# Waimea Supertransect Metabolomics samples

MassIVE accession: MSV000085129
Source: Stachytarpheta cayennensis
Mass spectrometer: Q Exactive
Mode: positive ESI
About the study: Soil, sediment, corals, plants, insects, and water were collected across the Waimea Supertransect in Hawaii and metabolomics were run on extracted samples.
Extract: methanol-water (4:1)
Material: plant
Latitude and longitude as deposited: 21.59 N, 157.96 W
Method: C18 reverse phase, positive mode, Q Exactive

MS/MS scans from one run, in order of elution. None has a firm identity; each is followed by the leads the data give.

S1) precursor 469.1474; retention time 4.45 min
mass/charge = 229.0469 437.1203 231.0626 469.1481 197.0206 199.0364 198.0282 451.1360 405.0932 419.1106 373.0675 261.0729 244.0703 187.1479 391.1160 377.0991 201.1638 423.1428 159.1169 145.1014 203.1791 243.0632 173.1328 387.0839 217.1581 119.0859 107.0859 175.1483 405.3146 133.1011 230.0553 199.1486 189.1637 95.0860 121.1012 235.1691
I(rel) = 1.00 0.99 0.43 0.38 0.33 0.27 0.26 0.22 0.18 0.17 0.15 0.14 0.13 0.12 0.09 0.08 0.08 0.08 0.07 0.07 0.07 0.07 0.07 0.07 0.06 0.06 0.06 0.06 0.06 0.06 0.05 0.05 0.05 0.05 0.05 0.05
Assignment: Ion formula probably C23H26NaO9+. Another ion of the same compound would help confirm this.

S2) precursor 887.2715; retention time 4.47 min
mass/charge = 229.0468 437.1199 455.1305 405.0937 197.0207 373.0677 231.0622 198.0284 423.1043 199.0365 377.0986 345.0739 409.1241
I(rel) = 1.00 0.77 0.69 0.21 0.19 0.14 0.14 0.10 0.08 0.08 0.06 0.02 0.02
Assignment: Main product ions: 437.1199 C22H22NaO8+, 229.0468 C11H10NaO4+. Ion formula probably C44H48NaO18+.

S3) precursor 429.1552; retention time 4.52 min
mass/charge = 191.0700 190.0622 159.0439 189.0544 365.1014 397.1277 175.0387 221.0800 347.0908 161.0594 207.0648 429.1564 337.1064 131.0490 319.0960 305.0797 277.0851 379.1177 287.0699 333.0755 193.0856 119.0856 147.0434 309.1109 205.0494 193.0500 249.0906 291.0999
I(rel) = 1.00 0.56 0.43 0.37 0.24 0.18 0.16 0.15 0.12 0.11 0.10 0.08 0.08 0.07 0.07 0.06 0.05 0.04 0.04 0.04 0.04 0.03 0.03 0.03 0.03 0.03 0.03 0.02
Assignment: Main product ions: 191.0700 C11H11O3+, 159.0439 C10H7O2+. Likely formula C23H24O8 ([M+H]+, ion C23H25O8+).
Ranked candidates for C23H24O8 [M+H]+: COC(=O)C=Cc1ccc(OCOc2ccc(C=CC(=O)OC)cc2OC)c(OC)c1 0.18; COC(=O)C=Cc1cc(OC)c2c(c1)C(C(=O)OC)C(c1ccc(OC)c(OC)c1)O2 0.07; none of these 0.75

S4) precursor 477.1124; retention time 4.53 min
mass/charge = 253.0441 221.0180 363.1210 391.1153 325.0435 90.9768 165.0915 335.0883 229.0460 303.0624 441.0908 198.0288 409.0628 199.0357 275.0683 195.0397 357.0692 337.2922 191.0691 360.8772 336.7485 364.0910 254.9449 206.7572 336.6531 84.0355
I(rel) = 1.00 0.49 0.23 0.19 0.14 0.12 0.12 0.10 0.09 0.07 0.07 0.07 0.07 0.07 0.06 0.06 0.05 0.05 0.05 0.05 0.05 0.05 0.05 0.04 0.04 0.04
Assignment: Low-mass fragments fit 165.0915 C10H13O2+.

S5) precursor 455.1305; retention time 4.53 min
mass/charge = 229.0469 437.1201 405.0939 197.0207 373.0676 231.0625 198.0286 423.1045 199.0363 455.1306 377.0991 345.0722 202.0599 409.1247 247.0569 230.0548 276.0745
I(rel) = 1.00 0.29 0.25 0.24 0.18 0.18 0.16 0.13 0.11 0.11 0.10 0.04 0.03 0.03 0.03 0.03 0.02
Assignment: Fragments: 437.1201 C22H22NaO8+, 229.0469 C11H10NaO4+, 197.0207 C10H6NaO3+. Ion formula probably C22H24NaO9+.

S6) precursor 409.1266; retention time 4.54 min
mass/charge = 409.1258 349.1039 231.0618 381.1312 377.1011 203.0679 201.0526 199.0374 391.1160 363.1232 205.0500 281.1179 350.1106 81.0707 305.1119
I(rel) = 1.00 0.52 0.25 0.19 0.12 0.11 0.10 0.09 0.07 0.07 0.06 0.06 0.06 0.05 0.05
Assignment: Assigned ions: 381.1312 C20H22NaO6+, 349.1039 C19H18NaO5+. Ion formula probably C21H22NaO7+.

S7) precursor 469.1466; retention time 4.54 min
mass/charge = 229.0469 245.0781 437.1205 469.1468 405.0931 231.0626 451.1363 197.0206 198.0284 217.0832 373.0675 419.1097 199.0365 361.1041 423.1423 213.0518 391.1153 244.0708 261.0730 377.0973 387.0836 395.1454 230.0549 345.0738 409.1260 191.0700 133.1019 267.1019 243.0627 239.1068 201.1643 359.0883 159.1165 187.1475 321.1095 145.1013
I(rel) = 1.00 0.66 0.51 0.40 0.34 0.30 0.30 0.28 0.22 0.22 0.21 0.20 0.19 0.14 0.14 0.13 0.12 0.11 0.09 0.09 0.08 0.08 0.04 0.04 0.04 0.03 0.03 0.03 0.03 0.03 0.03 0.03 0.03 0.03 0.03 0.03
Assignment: Ion formula probably C23H26NaO9+. Possibly formed in the source.

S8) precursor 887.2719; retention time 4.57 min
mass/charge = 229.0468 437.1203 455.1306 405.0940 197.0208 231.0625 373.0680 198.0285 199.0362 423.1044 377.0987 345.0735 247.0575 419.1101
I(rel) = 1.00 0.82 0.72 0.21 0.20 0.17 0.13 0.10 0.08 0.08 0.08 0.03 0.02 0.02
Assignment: Fragment formulas: 455.1306 C22H24NaO9+, 437.1203 C22H22NaO8+, 405.0940 C21H18NaO7+, 231.0625 C11H12NaO4+, 229.0468 C11H10NaO4+, 197.0208 C10H6NaO3+. Ion formula probably C44H48NaO18+.

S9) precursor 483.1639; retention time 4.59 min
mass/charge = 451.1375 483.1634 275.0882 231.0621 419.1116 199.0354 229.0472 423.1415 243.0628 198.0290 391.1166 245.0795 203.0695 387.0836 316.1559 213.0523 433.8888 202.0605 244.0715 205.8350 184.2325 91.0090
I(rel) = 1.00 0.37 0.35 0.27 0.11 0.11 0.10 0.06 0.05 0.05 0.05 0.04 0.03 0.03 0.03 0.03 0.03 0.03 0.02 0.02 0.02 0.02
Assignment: Ion formula probably C24H28NaO9+. A better scan would help confirm this.

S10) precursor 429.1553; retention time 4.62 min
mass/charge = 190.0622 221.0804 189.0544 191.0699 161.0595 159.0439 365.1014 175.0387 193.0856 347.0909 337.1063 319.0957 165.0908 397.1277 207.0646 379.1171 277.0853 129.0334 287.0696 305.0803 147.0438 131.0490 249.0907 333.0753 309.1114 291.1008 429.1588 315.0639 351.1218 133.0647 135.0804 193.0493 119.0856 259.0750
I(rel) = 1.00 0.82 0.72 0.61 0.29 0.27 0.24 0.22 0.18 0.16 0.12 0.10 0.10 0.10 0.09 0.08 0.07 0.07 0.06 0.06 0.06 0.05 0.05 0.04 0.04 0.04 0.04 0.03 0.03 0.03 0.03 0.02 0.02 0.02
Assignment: Likely formula C23H24O8 ([M+H]+, ion C23H25O8+).
Ranked candidates for C23H24O8 [M+H]+: COC(=O)C=Cc1ccc(OCOc2ccc(C=CC(=O)OC)cc2OC)c(OC)c1 0.18; COC(=O)C=Cc1cc(OC)c2c(c1)C(C(=O)OC)C(c1ccc(OC)c(OC)c1)O2 0.07; none of these 0.75

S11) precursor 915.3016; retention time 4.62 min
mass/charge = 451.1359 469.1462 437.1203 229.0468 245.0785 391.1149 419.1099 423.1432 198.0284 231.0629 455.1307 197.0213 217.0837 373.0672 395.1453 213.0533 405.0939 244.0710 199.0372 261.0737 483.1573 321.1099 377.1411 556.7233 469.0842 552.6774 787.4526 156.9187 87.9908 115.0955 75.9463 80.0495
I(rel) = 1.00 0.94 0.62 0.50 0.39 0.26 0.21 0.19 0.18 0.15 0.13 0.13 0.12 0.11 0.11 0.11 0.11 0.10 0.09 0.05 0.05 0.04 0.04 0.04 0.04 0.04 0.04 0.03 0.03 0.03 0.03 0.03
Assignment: Fragment formulas: 469.1462 C23H26NaO9+, 451.1359 C23H24NaO8+. Ion formula probably C46H52NaO18+.

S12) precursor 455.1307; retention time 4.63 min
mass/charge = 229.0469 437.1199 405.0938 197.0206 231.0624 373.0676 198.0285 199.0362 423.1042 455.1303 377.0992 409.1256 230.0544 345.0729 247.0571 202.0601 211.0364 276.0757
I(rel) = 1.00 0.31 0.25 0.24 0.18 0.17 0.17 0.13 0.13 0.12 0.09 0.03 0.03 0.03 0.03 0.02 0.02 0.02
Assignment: Main product ions: 437.1199 C22H22NaO8+, 423.1042 C21H20NaO8+, 231.0624 C11H12NaO4+, 229.0469 C11H10NaO4+, 199.0362 C10H8NaO3+, 197.0206 C10H6NaO3+. Ion formula probably C22H24NaO9+.

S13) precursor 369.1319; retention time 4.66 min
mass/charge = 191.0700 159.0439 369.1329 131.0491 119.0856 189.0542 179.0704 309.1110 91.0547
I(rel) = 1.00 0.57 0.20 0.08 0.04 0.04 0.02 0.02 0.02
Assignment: Assigned ions: 191.0700 C11H11O3+, 159.0439 C10H7O2+, 131.0491 C9H7O+. Likely formula C21H20O6 ([M+H]+, ion C21H21O6+).

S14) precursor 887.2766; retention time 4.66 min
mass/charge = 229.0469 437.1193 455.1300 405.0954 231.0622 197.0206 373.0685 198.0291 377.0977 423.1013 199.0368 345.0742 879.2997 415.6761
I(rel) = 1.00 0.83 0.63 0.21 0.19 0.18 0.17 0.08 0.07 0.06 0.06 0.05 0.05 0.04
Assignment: Fragment formulas: 405.0954 C21H18NaO7+, 373.0685 C20H14NaO6+, 231.0622 C11H12NaO4+, 229.0469 C11H10NaO4+, 199.0368 C10H8NaO3+, 197.0206 C10H6NaO3+. Ion formula probably C44H48NaO18+.

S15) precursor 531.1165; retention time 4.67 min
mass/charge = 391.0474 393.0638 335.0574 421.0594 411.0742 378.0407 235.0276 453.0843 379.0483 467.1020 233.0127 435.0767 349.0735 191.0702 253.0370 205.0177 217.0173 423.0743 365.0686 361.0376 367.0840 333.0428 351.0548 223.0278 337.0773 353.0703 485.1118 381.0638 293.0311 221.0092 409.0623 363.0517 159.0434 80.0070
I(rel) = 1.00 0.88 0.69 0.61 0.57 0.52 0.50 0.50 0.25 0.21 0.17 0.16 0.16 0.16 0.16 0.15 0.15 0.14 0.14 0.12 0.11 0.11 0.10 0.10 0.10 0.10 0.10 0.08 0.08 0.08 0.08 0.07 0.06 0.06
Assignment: Precursor loses CH2O2 + H2O to 467.1020, C6H12O6 to 351.0548.

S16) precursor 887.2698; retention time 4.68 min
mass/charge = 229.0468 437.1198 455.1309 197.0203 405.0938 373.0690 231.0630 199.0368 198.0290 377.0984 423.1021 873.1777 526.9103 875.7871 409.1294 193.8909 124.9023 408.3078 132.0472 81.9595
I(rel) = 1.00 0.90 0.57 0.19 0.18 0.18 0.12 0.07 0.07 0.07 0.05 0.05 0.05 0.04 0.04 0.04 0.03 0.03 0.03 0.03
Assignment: Fragments: 455.1309 C22H24NaO9+, 437.1198 C22H22NaO8+, 229.0468 C11H10NaO4+, 197.0203 C10H6NaO3+. Ion formula probably C44H48NaO18+.
